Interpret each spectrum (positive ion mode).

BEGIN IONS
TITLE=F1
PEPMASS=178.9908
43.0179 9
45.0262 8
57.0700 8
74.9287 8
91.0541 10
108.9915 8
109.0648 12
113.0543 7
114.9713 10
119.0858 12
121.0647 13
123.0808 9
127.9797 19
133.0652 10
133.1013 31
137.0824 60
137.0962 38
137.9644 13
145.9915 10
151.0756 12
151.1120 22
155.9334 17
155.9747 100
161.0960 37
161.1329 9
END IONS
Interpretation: No confident formula. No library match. Retention time: 0.2 min.

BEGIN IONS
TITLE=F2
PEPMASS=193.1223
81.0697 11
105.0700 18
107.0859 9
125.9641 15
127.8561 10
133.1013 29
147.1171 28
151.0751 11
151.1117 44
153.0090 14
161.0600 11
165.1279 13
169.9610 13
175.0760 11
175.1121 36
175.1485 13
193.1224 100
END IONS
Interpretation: Neutral losses: H2O to 175.1121, C2H2O to 151.1117, CH2O2 to 147.1171, C2H4O2 to 133.1013. Formula candidates: C12H17O2+ (57% of fragment height). If C12H17O2+: assigned ions: 175.1121 C12H15O+, 165.1279 C11H17O+, 151.1117 C10H15O+, 151.0751 C9H11O2+, 147.1171 C11H15+, 133.1013 C10H13+, 107.0859 C8H11+, 105.0700 C8H9+, 81.0697 C6H9+. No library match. Retention time: 0.2 min.

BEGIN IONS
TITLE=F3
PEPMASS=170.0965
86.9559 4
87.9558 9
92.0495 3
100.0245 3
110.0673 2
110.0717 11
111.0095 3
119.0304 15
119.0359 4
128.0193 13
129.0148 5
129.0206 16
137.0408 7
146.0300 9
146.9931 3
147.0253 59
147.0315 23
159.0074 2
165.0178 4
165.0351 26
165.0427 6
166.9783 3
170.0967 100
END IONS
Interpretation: Small ions: 92.0495 C6H6N+. No confident formula. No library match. Retention time: 0.4 min.

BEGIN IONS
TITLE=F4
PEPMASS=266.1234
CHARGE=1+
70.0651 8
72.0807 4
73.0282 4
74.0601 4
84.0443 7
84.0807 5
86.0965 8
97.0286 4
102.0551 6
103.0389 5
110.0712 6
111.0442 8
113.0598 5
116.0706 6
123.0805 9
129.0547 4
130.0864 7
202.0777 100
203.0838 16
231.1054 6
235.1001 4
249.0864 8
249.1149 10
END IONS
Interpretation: Small ions: 130.0864 C6H12NO2+, 116.0706 C5H10NO2+, 110.0712 C5H8N3+, 103.0389 C4H7O3+, 102.0551 C4H8NO2+, 86.0965 C5H12N+, 84.0807 C5H10N+, 84.0443 C4H6NO+, 70.0651 C4H8N+. No confident formula. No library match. Retention time: 0.6 min.

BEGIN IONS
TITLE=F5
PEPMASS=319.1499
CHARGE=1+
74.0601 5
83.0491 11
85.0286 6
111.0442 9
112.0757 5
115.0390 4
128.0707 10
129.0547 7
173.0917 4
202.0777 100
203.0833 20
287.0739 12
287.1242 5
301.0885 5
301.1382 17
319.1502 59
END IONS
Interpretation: Neutral losses: H2O to 301.1382. Small ions: 129.0547 C6H9O3+, 128.0707 C6H10NO2+, 111.0442 C6H7O2+, 85.0286 C4H5O2+, 83.0491 C5H7O+. No confident formula. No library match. Retention time: 0.6 min.

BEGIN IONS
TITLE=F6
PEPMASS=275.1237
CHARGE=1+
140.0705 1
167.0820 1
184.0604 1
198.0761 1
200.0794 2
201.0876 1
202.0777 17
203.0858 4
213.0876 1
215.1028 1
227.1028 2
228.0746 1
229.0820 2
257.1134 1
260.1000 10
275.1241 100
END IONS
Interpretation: Neutral losses: C2H6O to 229.0820. Small ions: 167.0820 C8H11N2O2+. No confident formula. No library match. Retention time: 0.9 min.

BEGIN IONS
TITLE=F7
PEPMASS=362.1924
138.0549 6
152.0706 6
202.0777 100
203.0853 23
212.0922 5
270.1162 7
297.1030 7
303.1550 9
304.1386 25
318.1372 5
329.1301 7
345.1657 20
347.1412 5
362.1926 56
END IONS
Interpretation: Neutral losses: NH3 to 345.1657. Small ions: 152.0706 C8H10NO2+, 138.0549 C7H8NO2+. No confident formula. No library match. Retention time: 1.0 min.

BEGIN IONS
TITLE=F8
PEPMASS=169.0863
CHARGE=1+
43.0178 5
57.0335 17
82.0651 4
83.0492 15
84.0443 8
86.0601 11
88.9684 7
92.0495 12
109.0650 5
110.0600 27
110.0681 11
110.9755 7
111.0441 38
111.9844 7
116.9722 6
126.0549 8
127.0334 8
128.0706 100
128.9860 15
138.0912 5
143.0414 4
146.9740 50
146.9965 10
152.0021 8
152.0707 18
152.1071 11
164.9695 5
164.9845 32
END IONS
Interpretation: Tentative composition C9H13O3+. This scan alone may not settle the call. Much of the strong signal is not assigned to this ion. Retention time: 1.0 min.

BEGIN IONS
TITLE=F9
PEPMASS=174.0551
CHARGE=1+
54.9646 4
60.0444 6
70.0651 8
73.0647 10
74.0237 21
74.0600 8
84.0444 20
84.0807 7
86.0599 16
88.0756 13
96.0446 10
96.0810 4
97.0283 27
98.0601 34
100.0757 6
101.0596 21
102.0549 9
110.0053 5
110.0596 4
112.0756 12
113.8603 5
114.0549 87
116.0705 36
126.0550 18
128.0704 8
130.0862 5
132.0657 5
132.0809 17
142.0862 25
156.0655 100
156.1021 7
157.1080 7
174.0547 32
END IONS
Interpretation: Tentative composition C10H8NO2+. This spectrum alone may not be enough to confirm it. Retention time: 1.1 min.

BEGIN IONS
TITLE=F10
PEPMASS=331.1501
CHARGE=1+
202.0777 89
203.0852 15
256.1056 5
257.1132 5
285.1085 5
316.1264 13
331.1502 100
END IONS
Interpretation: Formula candidates: C23H20FO+ (52% of fragment height). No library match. Retention time: 1.3 min.

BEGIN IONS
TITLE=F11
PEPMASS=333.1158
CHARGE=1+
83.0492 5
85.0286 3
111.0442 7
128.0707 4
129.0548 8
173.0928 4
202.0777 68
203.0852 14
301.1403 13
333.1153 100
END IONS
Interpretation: Small ions: 129.0548 C6H9O3+, 128.0707 C6H10NO2+, 111.0442 C6H7O2+, 83.0492 C5H7O+. No confident formula. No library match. Retention time: 1.5 min.

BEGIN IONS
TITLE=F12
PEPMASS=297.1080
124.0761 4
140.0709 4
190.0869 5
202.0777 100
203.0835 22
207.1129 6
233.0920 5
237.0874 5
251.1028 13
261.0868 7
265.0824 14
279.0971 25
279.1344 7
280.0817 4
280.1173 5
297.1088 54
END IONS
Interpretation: Tentative composition C13H17N2O6+. This spectrum alone may not be enough to confirm it. Retention time: 1.6 min.

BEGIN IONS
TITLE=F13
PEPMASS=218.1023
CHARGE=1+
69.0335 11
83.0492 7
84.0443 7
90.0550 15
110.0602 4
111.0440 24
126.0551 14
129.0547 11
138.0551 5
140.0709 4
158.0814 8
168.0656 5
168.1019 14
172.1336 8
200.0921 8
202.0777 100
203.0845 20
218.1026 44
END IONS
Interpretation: Composition C9H16NO5+; not identified further. Retention time: 2.0 min.

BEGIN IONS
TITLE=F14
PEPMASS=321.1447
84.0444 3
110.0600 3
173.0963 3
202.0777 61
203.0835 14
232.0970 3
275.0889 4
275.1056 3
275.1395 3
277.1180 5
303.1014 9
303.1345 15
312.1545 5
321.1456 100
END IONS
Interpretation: Neutral losses: H2O to 303.1345. Formula candidates: C16H21N2O5+ (45% of fragment height). If right, neutral C16H20N2O5, [M+H]+. If C16H21N2O5+: fragment formulas: 303.1345 C16H19N2O4+, 277.1180 C14H17N2O4+, 275.1395 C15H19N2O3+, 232.0970 C13H14NO3+, 173.0963 C12H13O+, 110.0600 C6H8NO+, 84.0444 C4H6NO+. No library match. Retention time: 2.1 min.

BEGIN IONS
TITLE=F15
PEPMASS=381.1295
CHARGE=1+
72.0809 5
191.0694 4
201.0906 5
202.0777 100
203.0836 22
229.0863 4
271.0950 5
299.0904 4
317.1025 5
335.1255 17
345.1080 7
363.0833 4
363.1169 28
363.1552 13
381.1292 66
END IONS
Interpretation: Formula candidates: C18H25N2O3S2+ (59% of fragment height). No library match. Retention time: 2.1 min.

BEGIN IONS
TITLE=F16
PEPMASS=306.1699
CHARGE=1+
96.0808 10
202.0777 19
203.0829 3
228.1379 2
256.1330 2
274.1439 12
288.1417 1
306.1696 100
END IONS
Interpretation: C17H24NO4+; most likely C17H23NO4 as [M+H]+. No structure assigned. (p = 0.84). Retention time: 2.2 min.
Fragment ions: 96.0808 C6H10N+; 228.1379 C15H18NO+; 256.1330 C16H18NO2+; 274.1439 C16H20NO3+; 306.1696 C17H24NO4+ precursor

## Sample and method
Listed for the study as a whole: Synechococcus, environmental samples
Mass spectrometer: Orbitrap Exploris 480
Sample: method: Pos mode, MS2, Orbitrap Exploris 480, C18; material: marine DOM extract only
Project: DOM Interlab Ring Trial LCMS - Lab 26
